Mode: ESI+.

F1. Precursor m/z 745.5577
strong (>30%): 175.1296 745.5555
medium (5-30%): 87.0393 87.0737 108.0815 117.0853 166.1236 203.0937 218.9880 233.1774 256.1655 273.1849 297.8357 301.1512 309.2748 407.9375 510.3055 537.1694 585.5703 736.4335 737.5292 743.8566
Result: Low-mass fragments fit 166.1236 C10H16NO+, 108.0815 C7H10N+. RT = 7.2 min

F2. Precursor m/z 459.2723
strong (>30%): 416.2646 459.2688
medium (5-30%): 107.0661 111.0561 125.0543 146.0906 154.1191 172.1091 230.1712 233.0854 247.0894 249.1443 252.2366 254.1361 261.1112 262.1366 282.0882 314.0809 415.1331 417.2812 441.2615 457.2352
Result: Neutral losses: H2O to 441.2615, HNCO to 416.2646. Low-mass fragments fit 111.0561 C5H7N2O+. RT = 3.2 min

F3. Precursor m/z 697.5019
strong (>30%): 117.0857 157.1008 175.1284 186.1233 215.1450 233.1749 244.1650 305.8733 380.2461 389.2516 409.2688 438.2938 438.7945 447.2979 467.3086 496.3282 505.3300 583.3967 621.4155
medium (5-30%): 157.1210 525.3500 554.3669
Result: Low-mass fragments fit 157.1008 C12H13+. RT = 6.8 min

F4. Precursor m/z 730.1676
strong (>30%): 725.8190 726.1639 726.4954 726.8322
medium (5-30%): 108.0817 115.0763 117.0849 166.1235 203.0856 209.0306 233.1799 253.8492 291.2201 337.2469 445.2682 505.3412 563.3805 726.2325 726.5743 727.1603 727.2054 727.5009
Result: Low-mass fragments fit 166.1235 C10H16NO+, 115.0763 C6H11O2+, 108.0817 C7H10N+. RT = 7.3 min

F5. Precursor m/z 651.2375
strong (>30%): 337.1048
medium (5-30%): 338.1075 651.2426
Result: C33H40NaO12+; most likely C33H40O12 as [M+Na]+. No structure assigned. Another ion of the same compound would help confirm this. RT = 3.1 min

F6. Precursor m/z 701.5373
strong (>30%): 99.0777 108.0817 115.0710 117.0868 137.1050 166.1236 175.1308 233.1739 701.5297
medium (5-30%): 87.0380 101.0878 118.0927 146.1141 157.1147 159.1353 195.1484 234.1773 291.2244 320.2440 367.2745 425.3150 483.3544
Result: Low-mass fragments fit 166.1236 C10H16NO+, 108.0817 C7H10N+. RT = 7.3 min

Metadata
Sample origin: Homo sapiens
MS platform: maXis
Clinical group: healthy
Material: skin
Study: DrugMetabolism
